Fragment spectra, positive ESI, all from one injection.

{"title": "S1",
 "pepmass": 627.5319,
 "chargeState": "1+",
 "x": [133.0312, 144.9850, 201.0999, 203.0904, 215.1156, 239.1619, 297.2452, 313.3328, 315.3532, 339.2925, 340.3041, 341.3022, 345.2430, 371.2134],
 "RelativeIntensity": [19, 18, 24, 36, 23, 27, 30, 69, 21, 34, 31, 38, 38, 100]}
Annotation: Ion formula C41H71O4+; adduct and structure open. A better scan would help confirm this. Retention time: 48.2 min.

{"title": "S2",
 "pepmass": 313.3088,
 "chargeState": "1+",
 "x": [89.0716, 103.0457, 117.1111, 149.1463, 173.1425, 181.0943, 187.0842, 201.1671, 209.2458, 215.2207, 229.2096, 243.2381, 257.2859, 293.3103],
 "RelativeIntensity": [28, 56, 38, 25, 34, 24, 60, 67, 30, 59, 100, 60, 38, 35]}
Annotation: Tentative composition C20H41O2+. Much of the strong signal is not assigned to this ion. Retention time: 48.3 min.

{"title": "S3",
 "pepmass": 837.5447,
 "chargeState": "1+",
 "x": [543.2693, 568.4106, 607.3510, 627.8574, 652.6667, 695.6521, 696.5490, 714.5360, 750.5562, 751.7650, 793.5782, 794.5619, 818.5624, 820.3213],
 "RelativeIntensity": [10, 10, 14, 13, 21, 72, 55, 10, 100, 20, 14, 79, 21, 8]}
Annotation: Tentative composition C46H79NO10P+. The selected precursor is its M+1 isotope peak. Retention time: 48.3 min.

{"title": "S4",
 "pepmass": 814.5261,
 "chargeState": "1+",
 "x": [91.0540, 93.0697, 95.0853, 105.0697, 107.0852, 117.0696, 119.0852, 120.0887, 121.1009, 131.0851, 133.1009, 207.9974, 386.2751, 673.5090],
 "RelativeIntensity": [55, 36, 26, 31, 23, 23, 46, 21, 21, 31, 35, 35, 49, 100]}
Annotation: Tentative composition C47H75NO8P+. The selected precursor is its M+2 isotope peak. Retention time: 48.3 min.

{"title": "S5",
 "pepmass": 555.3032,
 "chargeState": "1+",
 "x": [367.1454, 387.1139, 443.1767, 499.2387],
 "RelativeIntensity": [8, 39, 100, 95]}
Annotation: C36H44O3P+; most likely C36H43O3P as [M+H]+. No structure assigned. Retention time: 48.4 min.
Assigned peaks: 367.1454 C22H24O3P+ loss of C14H20; 387.1139 C24H20O3P+ loss of C12H24; 443.1767 C28H28O3P+ loss of C8H16; 499.2387 C32H36O3P+ loss of C4H8

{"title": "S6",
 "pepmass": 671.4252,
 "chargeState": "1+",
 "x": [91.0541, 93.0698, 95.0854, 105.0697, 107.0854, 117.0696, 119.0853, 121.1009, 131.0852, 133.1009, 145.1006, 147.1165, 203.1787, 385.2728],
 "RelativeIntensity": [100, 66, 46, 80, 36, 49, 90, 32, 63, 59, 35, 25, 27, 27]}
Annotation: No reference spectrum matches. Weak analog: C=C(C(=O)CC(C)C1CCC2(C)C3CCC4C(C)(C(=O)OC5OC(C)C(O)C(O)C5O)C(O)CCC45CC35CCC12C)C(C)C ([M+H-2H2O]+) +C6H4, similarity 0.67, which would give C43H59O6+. Ranked ion formulas (unconfirmed): C36H64O9P+, score 0.45; C43H59O6+, score 0.17. By mass alone: 147.1165 C11H15+, 145.1006 C11H13+, 133.1009 C10H13+, 131.0852 C10H11+, 121.1009 C9H13+, 119.0853 C9H11+, 117.0696 C9H9+, 107.0854 C8H11+, 105.0697 C8H9+, 95.0854 C7H11+, 93.0698 C7H9+, 91.0541 C7H7+. Commonly read as 91.0541 (benzyl or tropylium), though other structures fit. Retention time: 48.5 min.

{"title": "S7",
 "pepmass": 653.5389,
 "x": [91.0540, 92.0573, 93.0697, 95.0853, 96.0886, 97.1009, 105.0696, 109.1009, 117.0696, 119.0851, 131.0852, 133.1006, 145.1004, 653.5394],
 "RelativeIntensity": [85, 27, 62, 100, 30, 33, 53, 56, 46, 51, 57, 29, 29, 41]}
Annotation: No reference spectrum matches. No confident formula. By mass alone: 145.1004 C11H13+, 133.1006 C10H13+, 131.0852 C10H11+, 119.0851 C9H11+, 117.0696 C9H9+, 109.1009 C8H13+, 105.0696 C8H9+, 97.1009 C7H13+, 95.0853 C7H11+, 93.0697 C7H9+, 91.0540 C7H7+. Commonly read as 91.0540 (benzyl or tropylium), though other structures fit. Retention time: 48.6 min.

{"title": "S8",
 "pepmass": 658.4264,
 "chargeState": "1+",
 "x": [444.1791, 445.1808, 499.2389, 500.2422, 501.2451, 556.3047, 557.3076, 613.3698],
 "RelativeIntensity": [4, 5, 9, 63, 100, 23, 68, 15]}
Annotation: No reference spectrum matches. Ranked ion formulas (unconfirmed): C38H60NO8+, score 0.12. Precursor loses C2H7N to 613.3698. Retention time: 48.6 min.

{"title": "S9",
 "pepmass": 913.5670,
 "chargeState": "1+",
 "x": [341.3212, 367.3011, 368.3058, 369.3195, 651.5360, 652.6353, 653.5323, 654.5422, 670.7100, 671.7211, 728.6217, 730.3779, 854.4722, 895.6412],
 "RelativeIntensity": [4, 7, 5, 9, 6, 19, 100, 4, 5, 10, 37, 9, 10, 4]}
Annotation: A weak lead: PI 40:6, C49H83O13P, [M+H]+. The selected precursor is its M+2 isotope peak. Retention time: 48.7 min.

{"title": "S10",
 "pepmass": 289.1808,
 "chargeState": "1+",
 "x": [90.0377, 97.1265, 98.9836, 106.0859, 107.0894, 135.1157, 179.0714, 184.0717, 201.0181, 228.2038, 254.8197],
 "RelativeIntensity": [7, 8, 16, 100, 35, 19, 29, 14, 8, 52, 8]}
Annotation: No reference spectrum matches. No confident formula. Retention time: 48.8 min.

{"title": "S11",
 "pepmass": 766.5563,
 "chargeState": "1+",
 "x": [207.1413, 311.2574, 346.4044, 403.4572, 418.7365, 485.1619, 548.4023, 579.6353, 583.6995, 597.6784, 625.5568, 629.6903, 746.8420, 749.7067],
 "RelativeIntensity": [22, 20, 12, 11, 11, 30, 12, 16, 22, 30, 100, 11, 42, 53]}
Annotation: Tentative composition C40H81NO10P+. Retention time: 48.9 min.

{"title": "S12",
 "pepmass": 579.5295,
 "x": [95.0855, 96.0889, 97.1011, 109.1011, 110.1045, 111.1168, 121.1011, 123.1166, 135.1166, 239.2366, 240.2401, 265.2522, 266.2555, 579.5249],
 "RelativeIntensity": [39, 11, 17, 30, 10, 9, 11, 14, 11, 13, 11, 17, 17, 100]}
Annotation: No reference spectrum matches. Ranked ion formulas (unconfirmed): C37H71O4+, score 0.16. By mass alone: 135.1166 C10H15+, 123.1166 C9H15+, 121.1011 C9H13+, 111.1168 C8H15+, 109.1011 C8H13+, 97.1011 C7H13+, 95.0855 C7H11+. Retention time: 49.0 min.

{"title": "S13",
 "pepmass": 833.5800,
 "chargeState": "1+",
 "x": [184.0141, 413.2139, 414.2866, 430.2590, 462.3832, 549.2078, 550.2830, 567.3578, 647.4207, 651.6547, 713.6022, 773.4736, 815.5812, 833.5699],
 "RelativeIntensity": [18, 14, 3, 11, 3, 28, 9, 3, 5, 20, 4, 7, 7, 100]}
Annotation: Tentative composition C47H82N2O8P+. A better scan would help confirm this. Retention time: 49.0 min.

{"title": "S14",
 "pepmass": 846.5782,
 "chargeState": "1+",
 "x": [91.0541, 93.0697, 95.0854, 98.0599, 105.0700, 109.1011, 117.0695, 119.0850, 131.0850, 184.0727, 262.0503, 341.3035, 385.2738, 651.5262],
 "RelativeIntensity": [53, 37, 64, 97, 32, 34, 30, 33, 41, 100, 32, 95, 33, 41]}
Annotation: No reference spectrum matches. No confident formula. By mass alone: 131.0850 C10H11+, 119.0850 C9H11+, 117.0695 C9H9+, 109.1011 C8H13+, 105.0700 C8H9+, 98.0599 C5H8NO+, 95.0854 C7H11+, 93.0697 C7H9+, 91.0541 C7H7+. Commonly read as 91.0541 (benzyl or tropylium), though other structures fit. Retention time: 49.0 min.

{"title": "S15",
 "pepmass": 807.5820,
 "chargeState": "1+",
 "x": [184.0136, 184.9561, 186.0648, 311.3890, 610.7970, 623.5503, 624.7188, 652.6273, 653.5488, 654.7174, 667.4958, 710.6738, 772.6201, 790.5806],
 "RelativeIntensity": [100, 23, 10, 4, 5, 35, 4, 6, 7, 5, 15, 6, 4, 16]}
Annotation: Tentative composition C42H84N2O10P+. This ion alone may not settle the call. Retention time: 49.1 min.

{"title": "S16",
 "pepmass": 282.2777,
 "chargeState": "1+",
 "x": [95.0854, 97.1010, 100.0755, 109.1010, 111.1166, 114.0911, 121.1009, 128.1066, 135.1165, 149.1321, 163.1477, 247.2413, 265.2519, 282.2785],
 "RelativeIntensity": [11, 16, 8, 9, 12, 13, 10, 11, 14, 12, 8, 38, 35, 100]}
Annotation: A weak lead: FA 18:1 amide, C18H35NO, [M+H]+. Retention time: 49.2 min.
Assigned peaks: 95.0854 C7H11+ loss of C11H25NO; 97.1010 C7H13+ loss of C11H23NO; 100.0755 C5H10NO+ loss of C13H26; 109.1010 C8H13+ loss of C10H23NO; 111.1166 C8H15+ loss of C10H21NO; 114.0911 C6H12NO+ loss of C12H24; 121.1009 C9H13+ loss of C9H23NO; 128.1066 C7H14NO+ loss of C11H22; 135.1165 C10H15+ loss of C8H21NO; 149.1321 C11H17+ loss of C7H19NO; 247.2413 C18H31+ loss of H2O + NH3; 265.2519 C18H33O+ loss of NH3; 282.2785 C18H36NO+ precursor

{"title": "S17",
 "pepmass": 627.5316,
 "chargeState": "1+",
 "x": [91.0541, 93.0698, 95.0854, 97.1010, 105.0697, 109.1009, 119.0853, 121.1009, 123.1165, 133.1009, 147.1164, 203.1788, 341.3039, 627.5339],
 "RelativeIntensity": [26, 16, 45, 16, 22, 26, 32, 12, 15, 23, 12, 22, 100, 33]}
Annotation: Tentative composition C41H71O4+. Retention time: 49.2 min.
Assigned peaks: 91.0541 C7H7+; 93.0698 C7H9+; 95.0854 C7H11+; 97.1010 C7H13+; 105.0697 C8H9+; 109.1009 C8H13+; 119.0853 C9H11+; 121.1009 C9H13+; 123.1165 C9H15+; 133.1009 C10H13+; 147.1164 C11H15+; 203.1788 C15H23+; 341.3039 C21H41O3+; 627.5339 C41H71O4+ precursor

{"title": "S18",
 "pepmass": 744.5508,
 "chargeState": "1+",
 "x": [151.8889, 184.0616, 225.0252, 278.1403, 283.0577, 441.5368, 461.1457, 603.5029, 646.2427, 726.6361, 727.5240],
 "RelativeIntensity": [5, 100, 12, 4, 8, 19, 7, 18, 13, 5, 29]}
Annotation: Tentative composition C41H79NO8P+. A better scan would help confirm this. Retention time: 49.3 min.

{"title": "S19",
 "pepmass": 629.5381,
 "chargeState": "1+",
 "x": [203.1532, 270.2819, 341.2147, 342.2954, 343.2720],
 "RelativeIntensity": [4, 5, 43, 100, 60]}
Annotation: Tentative composition C41H71O4+. The selected precursor is its M+2 isotope peak. Retention time: 49.3 min.

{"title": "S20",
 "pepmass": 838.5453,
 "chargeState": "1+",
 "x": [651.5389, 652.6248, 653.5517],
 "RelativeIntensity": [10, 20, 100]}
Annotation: Tentative composition C46H79NO10P+. The selected precursor is its M+2 isotope peak. Retention time: 49.4 min.

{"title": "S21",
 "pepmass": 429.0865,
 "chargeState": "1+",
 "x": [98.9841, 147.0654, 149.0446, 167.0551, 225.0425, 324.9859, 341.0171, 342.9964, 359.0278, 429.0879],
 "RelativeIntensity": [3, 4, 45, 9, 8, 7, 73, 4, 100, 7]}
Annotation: Likely siloxane background ion. Retention time: 49.4 min.

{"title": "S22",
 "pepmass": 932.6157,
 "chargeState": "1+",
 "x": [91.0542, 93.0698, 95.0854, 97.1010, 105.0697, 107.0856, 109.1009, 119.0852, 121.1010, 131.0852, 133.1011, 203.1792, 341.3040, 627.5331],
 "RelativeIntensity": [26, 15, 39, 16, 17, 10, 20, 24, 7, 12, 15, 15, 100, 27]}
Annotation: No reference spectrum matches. No confident formula. By mass alone: 133.1011 C10H13+, 131.0852 C10H11+, 121.1010 C9H13+, 119.0852 C9H11+, 109.1009 C8H13+, 107.0856 C8H11+, 105.0697 C8H9+, 97.1010 C7H13+, 95.0854 C7H11+, 93.0698 C7H9+, 91.0542 C7H7+. Commonly read as 91.0542 (benzyl or tropylium), though other structures fit. Retention time: 49.5 min.

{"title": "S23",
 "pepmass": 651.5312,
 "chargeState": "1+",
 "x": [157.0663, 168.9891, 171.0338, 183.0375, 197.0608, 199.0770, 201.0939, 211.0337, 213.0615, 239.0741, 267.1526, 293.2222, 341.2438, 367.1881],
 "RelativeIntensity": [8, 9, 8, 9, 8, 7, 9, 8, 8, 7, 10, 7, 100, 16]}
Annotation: Ion formula C43H71O4+; adduct and structure open. A better scan would help confirm this. Much of the strong signal is not assigned to this ion. Retention time: 49.5 min.

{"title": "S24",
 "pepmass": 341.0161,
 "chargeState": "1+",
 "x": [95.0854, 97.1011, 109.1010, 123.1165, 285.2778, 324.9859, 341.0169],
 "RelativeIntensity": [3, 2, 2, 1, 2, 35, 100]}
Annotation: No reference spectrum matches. No confident formula. By mass alone: 109.1010 C8H13+, 95.0854 C7H11+. Retention time: 49.5 min.

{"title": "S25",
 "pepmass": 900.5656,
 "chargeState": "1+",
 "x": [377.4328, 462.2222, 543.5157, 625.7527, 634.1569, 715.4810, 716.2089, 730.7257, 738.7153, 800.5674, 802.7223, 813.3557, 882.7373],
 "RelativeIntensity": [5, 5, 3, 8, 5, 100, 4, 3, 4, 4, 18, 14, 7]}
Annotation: Tentative composition C49H84NNaO10P+. This ion alone may not settle the call. Retention time: 49.6 min.
Assigned peaks: 715.4810 C46H68O4P+ loss of C3H16NNaO6

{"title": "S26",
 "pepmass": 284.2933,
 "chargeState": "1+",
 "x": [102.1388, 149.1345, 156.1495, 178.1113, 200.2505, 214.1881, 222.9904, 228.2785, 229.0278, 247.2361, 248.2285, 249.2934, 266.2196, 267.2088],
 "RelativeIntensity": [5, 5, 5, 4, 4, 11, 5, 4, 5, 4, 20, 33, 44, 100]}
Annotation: Tentative composition C18H38NO+. Retention time: 49.8 min.

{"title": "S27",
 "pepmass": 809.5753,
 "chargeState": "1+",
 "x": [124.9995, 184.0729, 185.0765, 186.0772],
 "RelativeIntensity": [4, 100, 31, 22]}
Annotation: A weak lead: PE 40:6, C45H78NO8P, [M+NH4]+. A better scan would help confirm this. Retention time: 50.2 min.
Assigned peaks: 184.0729 C5H15NO4P+

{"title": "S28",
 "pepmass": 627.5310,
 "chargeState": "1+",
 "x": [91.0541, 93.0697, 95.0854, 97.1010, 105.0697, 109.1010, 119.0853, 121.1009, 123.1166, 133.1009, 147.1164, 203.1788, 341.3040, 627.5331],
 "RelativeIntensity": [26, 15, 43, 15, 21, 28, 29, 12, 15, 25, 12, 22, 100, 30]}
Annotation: Tentative composition C41H71O4+. Retention time: 50.2 min.
Assigned peaks: 91.0541 C7H7+; 93.0697 C7H9+; 95.0854 C7H11+; 97.1010 C7H13+; 105.0697 C8H9+; 109.1010 C8H13+; 119.0853 C9H11+; 121.1009 C9H13+; 123.1166 C9H15+; 133.1009 C10H13+; 147.1164 C11H15+; 203.1788 C15H23+; 341.3040 C21H41O3+; 627.5331 C41H71O4+ precursor

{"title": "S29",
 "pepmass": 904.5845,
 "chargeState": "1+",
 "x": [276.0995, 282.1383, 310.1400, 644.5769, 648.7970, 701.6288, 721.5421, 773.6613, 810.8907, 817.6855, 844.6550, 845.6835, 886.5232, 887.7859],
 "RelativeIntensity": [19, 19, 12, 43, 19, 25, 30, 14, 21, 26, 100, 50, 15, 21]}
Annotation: Tentative composition C47H87NO13P+. This ion alone may not settle the call. Much of the strong signal is not assigned to this ion. Retention time: 50.3 min.

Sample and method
Organism: Mus musculus
Instrument: LTQ Orbitrap Velos
Study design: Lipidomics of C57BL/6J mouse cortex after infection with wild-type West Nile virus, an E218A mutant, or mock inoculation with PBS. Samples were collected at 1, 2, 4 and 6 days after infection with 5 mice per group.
Sample: time: 1 days; extract: MPLEx chloroform/methanol, lipid phase; method: LC-MS/MS lipidomics, positive mode, C18 150 mm; strain: C57BL/6J; treatment: mock (PBS); material: brain cortex
Dataset: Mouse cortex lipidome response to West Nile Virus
Keywords: omics, lipidomics, WNV
